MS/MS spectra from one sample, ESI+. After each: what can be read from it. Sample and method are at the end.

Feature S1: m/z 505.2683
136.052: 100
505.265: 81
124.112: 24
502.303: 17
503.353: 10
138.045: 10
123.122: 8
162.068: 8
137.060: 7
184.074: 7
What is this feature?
Small ions: 137.060 C8H9O2+, 124.112 C8H14N+. It comes off at 585 s.

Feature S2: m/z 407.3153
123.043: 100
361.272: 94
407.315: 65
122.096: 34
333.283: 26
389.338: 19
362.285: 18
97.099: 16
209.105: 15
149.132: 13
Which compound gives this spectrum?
Ion formula probably C25H43O4+. It comes off at 607 s.

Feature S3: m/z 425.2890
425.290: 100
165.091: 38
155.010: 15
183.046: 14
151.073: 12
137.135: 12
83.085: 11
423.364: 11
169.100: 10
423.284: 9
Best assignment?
Ion formula probably C24H41O6+. It comes off at 604 s.

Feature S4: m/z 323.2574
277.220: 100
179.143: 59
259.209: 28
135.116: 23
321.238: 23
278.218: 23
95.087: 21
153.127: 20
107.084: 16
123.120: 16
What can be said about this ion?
Ion formula C20H35O3+; adduct and structure open. Some main peaks are unassigned, so the spectrum may be mixed. It comes off at 581 s.

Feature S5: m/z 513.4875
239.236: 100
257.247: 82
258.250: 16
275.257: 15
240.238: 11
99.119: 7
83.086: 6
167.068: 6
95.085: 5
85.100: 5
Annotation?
Ion formula probably C32H65O4+. Another ion of the same compound would help confirm this. It comes off at 619 s.
Peaks: 83.086 = C6H11+; 85.100 = C6H13+; 95.085 = C7H11+; 239.236 = C16H31O+; 257.247 = C16H33O2+

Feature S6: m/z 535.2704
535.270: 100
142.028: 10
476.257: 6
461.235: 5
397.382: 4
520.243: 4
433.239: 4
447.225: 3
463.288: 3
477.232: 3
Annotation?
Ion formula probably C33H35N4O3+. It comes off at 616 s.

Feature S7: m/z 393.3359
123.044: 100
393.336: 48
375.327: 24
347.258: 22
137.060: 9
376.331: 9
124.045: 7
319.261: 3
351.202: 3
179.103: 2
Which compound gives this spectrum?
Small ions: 137.060 C8H9O2+, 123.044 C7H7O2+. It comes off at 581 s.

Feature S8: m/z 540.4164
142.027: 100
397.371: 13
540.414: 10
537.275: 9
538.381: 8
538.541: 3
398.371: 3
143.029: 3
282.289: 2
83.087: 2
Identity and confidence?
Ion C31H59NO4P+, likely [M+H]+ of C31H58NO4P; structure open. This scan alone may not settle the call. It comes off at 615 s.
Peaks: 142.027 = C2H9NO4P+; 540.414 = C31H59NO4P+ precursor
Ranked candidates for C31H58NO4P [M+H]+: CCC(CCC(C)C1CCC2C3CCC4CC(OP(=O)(O)OCCN)CCC4(C)C3CCC12C)C(C)C, p=35%; other, p=65%

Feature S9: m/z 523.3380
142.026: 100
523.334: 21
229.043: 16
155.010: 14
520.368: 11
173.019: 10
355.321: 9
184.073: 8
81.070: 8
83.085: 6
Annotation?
Small ions: 83.085 C6H11+, 81.070 C6H9+. It comes off at 586 s.

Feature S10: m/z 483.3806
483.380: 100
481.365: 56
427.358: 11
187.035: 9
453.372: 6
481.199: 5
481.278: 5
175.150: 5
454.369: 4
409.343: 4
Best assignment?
Ion formula probably C30H52NaO3+. It comes off at 597 s.

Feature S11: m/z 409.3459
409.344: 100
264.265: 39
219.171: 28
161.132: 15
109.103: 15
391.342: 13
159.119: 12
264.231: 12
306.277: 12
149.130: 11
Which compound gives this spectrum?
Small ions: 161.132 C12H17+. It comes off at 597 s.

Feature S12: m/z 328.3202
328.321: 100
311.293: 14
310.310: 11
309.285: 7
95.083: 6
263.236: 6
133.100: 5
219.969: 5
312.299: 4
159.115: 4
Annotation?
Ion formula C20H42NO2+; adduct and structure open. It comes off at 595 s.

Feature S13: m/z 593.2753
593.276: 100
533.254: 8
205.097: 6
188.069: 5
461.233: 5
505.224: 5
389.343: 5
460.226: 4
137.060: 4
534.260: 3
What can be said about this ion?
Ion formula probably C35H37N4O5+. It comes off at 611 s.
Peaks: 137.060 = C8H9O2+; 188.069 = C9H8N4O+•; 205.097 = C11H13N2O2+; 460.226 = C32H30NO2+; 461.233 = C30H29N4O+; 505.224 = C31H29N4O3+; 533.254 = C33H33N4O3+; 593.276 = C35H37N4O5+ precursor

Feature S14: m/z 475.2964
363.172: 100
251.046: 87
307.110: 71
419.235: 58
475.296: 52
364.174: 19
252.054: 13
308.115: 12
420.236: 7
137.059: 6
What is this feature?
Ion C28H44O4P+, likely [M+H]+ of C28H43O4P; structure open. Likely class: Organic phosphoric acids and derivatives. It comes off at 596 s.
Peaks: 251.046 = C12H12O4P+; 252.054 = C12H13O4P+•; 307.110 = C16H20O4P+; 363.172 = C20H28O4P+; 419.235 = C24H36O4P+; 475.296 = C28H44O4P+ precursor
Ranked candidates for C28H43O4P [M+H]+: bis(2,4-ditert-butylphenyl) hydrogen phosphate, CC(C)(C)c1ccc(OP(=O)(O)Oc2ccc(C(C)(C)C)cc2C(C)(C)C)c(C(C)(C)C)c1, p=30%; bis(2,6-ditert-butylphenyl) hydrogen phosphate, CC(C)(C)c1cccc(C(C)(C)C)c1OP(=O)(O)Oc1c(C(C)(C)C)cccc1C(C)(C)C, p=7%; CC(C)(C)CC(C)(C)c1ccc(OP(=O)(O)Oc2ccc(C(C)(C)CC(C)(C)C)cc2)cc1, p=4%; bis(3,5-ditert-butylphenyl) hydrogen phosphate, CC(C)(C)c1cc(OP(=O)(O)Oc2cc(C(C)(C)C)cc(C(C)(C)C)c2)cc(C(C)(C)C)c1, p=3%; other, p=56%

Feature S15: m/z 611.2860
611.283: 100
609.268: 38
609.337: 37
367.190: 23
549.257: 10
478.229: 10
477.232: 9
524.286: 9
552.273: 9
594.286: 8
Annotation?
Ion formula C35H39N4O6+; adduct and structure open. It comes off at 579 s.

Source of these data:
Organism or sample type: Mus musculus
MS platform: Bruker impact HD (Q-TOF)
Preparation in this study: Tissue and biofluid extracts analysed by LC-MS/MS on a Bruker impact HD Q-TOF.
Time: embryonic day 17.5
Dataset: Maternal and fetal metabolites during MIA (mouse) E17.5
